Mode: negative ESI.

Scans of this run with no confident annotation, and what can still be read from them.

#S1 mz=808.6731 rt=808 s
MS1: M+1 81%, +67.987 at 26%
++++ above 50% of base peak: m/z 632.603 [C41H78NO3-]
+++ 20-50%: m/z 650.612 [C41H80NO4-], 808.671 [precursor], 89.024 [C3H5O3-], 113.024 [C5H5O3-], 119.035 [C4H7O4-], 101.024 [C4H5O3-]
++ 5-20%: m/z 369.338 [C23H45O3-], 179.056 [C6H11O6-], 143.035 [C6H7O4-], 632.642, 632.758, 161.045 [C6H9O5-], 394.370 [C25H48NO2-]
Annotation: Likely the lipid HexCer 42:1;O3 (C48H93NO9, [M-H-H2O]-).

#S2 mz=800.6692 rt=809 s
++++ above 50% of base peak: m/z 800.667 [precursor], 620.601 [C40H78NO3-]
+++ 20-50%: m/z 621.604
++ 5-20%: m/z 89.024 [C3H5O3-], 101.024 [C4H5O3-], 638.611 [C40H80NO4-], 113.024 [C5H5O3-], 119.035 [C4H7O4-], 622.607, 143.035 [C6H7O4-], 179.056 [C6H11O6-], 283.265 [C18H35O2-], 639.615
+ below 5%: m/z 355.323 [C22H43O3-]
Annotation: Ion C46H90NO9-, likely [M-H]- of C46H91NO9; structure open. This scan alone may not settle the call. The spectrum may be mixed.

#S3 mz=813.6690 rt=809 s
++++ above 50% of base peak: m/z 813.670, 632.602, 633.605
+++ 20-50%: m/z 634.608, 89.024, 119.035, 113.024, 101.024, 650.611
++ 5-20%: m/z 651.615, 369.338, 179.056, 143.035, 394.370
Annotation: Likely the lipid HexCer 41:1;O3 (C47H91NO9, [M-H]-). The selected precursor is its M+1 isotope peak. The spectrum may be mixed.

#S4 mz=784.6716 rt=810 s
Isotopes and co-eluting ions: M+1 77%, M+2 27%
++++ above 50% of base peak: m/z 784.670 [precursor]
++ 5-20%: m/z 622.616 [C40H80NO3-], 503.352, 367.359 [C24H47O2-], 623.619 [C44H79O-], 113.024 [C5H5O3-], 101.024 [C4H5O3-], 521.362, 89.024 [C3H5O3-], 119.035 [C4H7O4-]
+ below 5%: m/z 281.248 [C18H33O2-], 152.996, 311.296 [C20H39O2-], 504.356
Annotation: Ion C46H90NO8-, likely [M-H]- of C46H91NO8; structure open. Likely class: Sphingolipids.

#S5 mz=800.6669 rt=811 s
++++ above 50% of base peak: m/z 800.666 [precursor], 620.601 [C40H78NO3-]
+++ 20-50%: m/z 621.604 [C44H77O-]
++ 5-20%: m/z 638.612 [C40H80NO4-], 101.024 [C4H5O3-], 113.024 [C5H5O3-], 89.024 [C3H5O3-], 119.035 [C4H7O4-], 622.607, 179.055 [C6H11O6-], 283.265 [C18H35O2-], 143.035 [C6H7O4-]
+ below 5%: m/z 639.615 [C44H79O2-], 355.323 [C22H43O3-]
Annotation: A weak lead: HexCer 40:0;O3, C46H91NO9, [M-H]-. The spectrum may be mixed.

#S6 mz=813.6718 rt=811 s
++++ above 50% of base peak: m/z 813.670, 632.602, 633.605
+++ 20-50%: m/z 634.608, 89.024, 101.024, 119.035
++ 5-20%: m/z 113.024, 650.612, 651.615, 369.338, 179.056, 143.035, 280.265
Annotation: Likely the lipid HexCer 41:1;O3 (C47H91NO9, [M-H]-). The selected precursor is its M+1 isotope peak. The spectrum may be mixed.

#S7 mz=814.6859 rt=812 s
++++ above 50% of base peak: m/z 633.604, 634.608
+++ 20-50%: m/z 632.600 [C41H78NO3-]
++ 5-20%: m/z 89.024 [C3H5O3-], 651.615 [C45H79O2-], 101.024 [C4H5O3-], 113.024 [C5H5O3-], 635.614, 119.035 [C4H7O4-], 179.056 [C6H11O6-], 652.620 [C41H82NO4-], 143.035 [C6H7O4-], 370.341, 369.338 [C23H45O3-]
Annotation: Ion C47H92NO9-, likely [M-H]- of C47H93NO9; structure open. The spectrum may be mixed.

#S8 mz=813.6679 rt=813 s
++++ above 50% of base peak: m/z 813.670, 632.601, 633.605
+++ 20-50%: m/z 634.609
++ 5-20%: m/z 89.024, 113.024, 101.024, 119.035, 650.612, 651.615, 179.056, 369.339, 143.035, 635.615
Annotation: Mass differences fit C6H12O6 to 633.605. No confident formula. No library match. The spectrum may be mixed.

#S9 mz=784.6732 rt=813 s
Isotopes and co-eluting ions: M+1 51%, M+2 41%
++++ above 50% of base peak: m/z 784.670 [precursor]
+++ 20-50%: m/z 503.352
++ 5-20%: m/z 367.359 [C24H47O2-], 622.616 [C40H80NO3-], 521.362, 281.249 [C18H33O2-], 623.619 [C44H79O-], 311.296 [C20H39O2-], 504.355, 101.024 [C4H5O3-], 152.995, 417.242, 113.024 [C5H5O3-], 368.362
Annotation: Tentative composition C46H90NO8-.

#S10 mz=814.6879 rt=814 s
++++ above 50% of base peak: m/z 814.677 [precursor]
+++ 20-50%: m/z 634.612 [C41H80NO3-], 633.604 [C45H77O-]
++ 5-20%: m/z 635.618, 89.024 [C3H5O3-], 101.024 [C4H5O3-], 113.024 [C5H5O3-], 119.035 [C4H7O4-], 632.600 [C41H78NO3-], 652.624 [C41H82NO4-], 179.056 [C6H11O6-], 143.035 [C6H7O4-]
+ below 5%: m/z 651.615, 369.338 [C23H45O3-]
Annotation: Ion C47H92NO9-, likely [M-H]- of C47H93NO9; structure open. The spectrum may be mixed.

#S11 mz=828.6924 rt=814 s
++++ above 50% of base peak: m/z 828.688 [precursor], 647.620
+++ 20-50%: m/z 648.623
++ 5-20%: m/z 646.616 [C42H80NO3-], 89.024 [C3H5O3-], 665.631, 113.024 [C5H5O3-], 101.024 [C4H5O3-], 119.035 [C4H7O4-], 649.627
+ below 5%: m/z 666.636 [C42H84NO4-], 143.035 [C6H7O4-], 179.056 [C6H11O6-], 384.357
Annotation: Ion C48H94NO9-, likely [M-H]- of C48H95NO9; structure open. The spectrum may be mixed.

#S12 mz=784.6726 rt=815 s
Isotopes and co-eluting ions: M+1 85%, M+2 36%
++++ above 50% of base peak: m/z 784.670 [precursor]
+++ 20-50%: m/z 503.351, 367.358 [C24H47O2-]
++ 5-20%: m/z 622.616 [C40H80NO3-], 337.312 [C22H41O2-], 338.315, 521.364, 281.249 [C18H33O2-], 311.296 [C20H39O2-], 504.356, 623.620, 152.996, 417.242, 368.362
Annotation: Ion C46H90NO8-, likely [M-H]- of C46H91NO8; structure open.

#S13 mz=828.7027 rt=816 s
++++ above 50% of base peak: m/z 647.620, 648.623
+++ 20-50%: m/z 646.617 [C42H80NO3-], 665.631
++ 5-20%: m/z 89.024 [C3H5O3-], 101.024 [C4H5O3-], 113.024 [C5H5O3-], 119.035 [C4H7O4-], 649.627, 143.035 [C6H7O4-], 179.056 [C6H11O6-], 666.634, 384.358, 383.354 [C24H47O3-]
Annotation: Ion C48H94NO9-, likely [M-H]- of C48H95NO9; structure open. The spectrum may be mixed.

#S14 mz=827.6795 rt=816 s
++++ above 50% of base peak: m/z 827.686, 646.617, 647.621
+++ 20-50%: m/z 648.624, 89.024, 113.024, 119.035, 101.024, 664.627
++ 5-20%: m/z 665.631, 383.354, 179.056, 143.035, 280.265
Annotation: A weak lead: HexCer 42:1;O3, C48H93NO9, [M-H]-. The selected precursor is its M+1 isotope peak. The spectrum may be mixed.

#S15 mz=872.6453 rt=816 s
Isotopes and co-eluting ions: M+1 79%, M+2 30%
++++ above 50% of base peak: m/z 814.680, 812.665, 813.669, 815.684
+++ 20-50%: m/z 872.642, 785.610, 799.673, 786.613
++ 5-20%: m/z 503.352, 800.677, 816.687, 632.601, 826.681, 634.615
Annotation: Tentative composition C48H91NO10P-.
